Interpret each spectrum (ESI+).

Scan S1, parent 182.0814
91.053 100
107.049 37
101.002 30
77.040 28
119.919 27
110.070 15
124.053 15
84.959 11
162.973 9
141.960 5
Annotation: The ion is C9H12NO3+. RT 26 s.

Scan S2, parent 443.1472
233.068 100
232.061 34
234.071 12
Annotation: Likely Pyocyanin, C[n+]1c2ccccc2nc2c([O-])cccc21 (C13H10N2O, [2M+Na]+). This ion alone may not settle the call. RT 46 s.
Annotated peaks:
- 232.061: C13H9N2NaO+•
- 233.068: C13H10N2NaO+

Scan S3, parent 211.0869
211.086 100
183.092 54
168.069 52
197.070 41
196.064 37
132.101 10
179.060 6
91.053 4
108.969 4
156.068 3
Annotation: [M+H]+ of C13H10N2O; best candidate, uncertain: Pyocyanin, C[n+]1c2ccccc2nc2c([O-])cccc21. A better scan would help confirm this. RT 153 s.
Annotated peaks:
- 179.060: C12H7N2+
- 183.092: C12H11N2+
- 197.070: C12H9N2O+
- 211.086: C13H11N2O+ precursor
Ranked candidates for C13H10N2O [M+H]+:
- Pyocyanin, C[n+]1c2ccccc2nc2c([O-])cccc21, p=0.56
- other, p=0.44

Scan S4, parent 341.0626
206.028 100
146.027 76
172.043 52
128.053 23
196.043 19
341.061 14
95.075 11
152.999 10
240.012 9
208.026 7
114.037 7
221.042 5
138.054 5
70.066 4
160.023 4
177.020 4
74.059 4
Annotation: C14H17N2O4S2+; most likely C14H16N2O4S2 as [M+H]+. No structure assigned. RT 234 s.
Annotated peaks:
- 114.037: C5H8NS+
- 128.053: C6H10NS+
- 138.054: C7H8NO2+
- 146.027: C5H8NO2S+
- 172.043: C7H10NO2S+
- 196.043: C9H10NO2S+
- 208.026: C10H10NS2+
- 221.042: C7H13N2O2S2+
- 341.061: C14H17N2O4S2+ precursor

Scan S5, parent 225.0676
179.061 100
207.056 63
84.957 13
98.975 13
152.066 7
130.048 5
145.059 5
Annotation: Candidate ion formulas, none certain: C12H14ClO2+, score 0.69; C11H14O3P+, score 0.10. Top candidate: [M+H]+ of C12H13ClO2. If C12H14ClO2+: fragments: 207.056 C12H12ClO+, 179.061 C11H12Cl+. Mass differences fit H2O to 207.056, CH2O2 to 179.061. RT 254 s.

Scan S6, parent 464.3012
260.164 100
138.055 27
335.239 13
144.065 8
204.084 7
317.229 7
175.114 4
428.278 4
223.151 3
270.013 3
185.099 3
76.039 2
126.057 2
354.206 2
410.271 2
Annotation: Low-mass fragments fit 144.065 C6H10NO3+, 138.055 C7H8NO2+. RT 266 s.

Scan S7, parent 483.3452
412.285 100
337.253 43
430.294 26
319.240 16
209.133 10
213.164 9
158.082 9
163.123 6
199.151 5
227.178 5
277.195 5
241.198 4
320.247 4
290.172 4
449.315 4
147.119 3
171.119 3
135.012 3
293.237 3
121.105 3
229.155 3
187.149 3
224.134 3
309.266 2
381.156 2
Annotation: [M+NH4]+ of C26H43NO6; best candidate, uncertain: glycocholic acid, CC(CCC(=O)NCC(=O)O)C1CCC2C3C(O)CC4CC(O)CCC4(C)C3CC(O)C12C. Likely class: Steroids and steroid derivatives. RT 284 s.
Annotated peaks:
- 163.123: C10H15N2+
- 209.133: C16H17+
- 213.164: C16H21+
- 227.178: C17H23+
- 319.240: C24H31+
- 412.285: C26H38NO3+
- 430.294: C26H40NO4+
Ranked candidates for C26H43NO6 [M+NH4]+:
- glycocholic acid, CC(CCC(=O)NCC(=O)O)C1CCC2C3C(O)CC4CC(O)CCC4(C)C3CC(O)C12C, p=0.67
- glycohyocholic acid, CC(CCC(=O)NCC(=O)O)C1CCC2C3C(O)C(O)C4CC(O)CCC4(C)C3CCC12C, p=0.05
- other, p=0.28

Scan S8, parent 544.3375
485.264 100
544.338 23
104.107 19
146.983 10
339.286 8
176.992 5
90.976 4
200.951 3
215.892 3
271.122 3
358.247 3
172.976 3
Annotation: C26H52NNaO7P+; most likely C26H52NO7P as [M+Na]+. No structure assigned. Likely class: Glycerophospholipids. RT 413 s.
Annotated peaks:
- 104.107: C5H14NO+
- 176.992: C3H7NaO5P+
- 339.286: C19H40NaO3+
- 485.264: C23H43NaO7P+
- 544.338: C26H52NNaO7P+ precursor

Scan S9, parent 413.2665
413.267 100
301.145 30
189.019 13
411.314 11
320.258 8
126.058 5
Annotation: C24H38NaO4+; most likely C24H38O4 as [M+Na]+. No structure assigned. RT 588 s.

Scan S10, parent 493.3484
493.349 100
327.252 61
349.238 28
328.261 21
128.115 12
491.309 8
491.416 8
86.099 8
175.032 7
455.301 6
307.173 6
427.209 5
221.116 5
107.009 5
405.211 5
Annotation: Tentative composition C27H50NaO6+. RT 620 s.
Annotated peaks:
- 221.116: C13H17O3+
- 327.252: C19H35O4+
- 493.349: C27H50NaO6+ precursor

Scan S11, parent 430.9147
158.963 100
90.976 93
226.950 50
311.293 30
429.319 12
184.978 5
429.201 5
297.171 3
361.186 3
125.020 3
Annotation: Reads as salt cluster ion (C6H6O12Na7+). RT 732 s.

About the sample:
Organism: Pseudomonas aeruginosa
Mass spectrometer: impact HD
Strain: PA14
Medium: dialyzed mucin SCFM2 artificial sputum medium
Time: 48 h
Material: culture in artificial sputum medium
Study: Pseudomonas aeruginosa Strains in dBSM SCFM2
MassIVE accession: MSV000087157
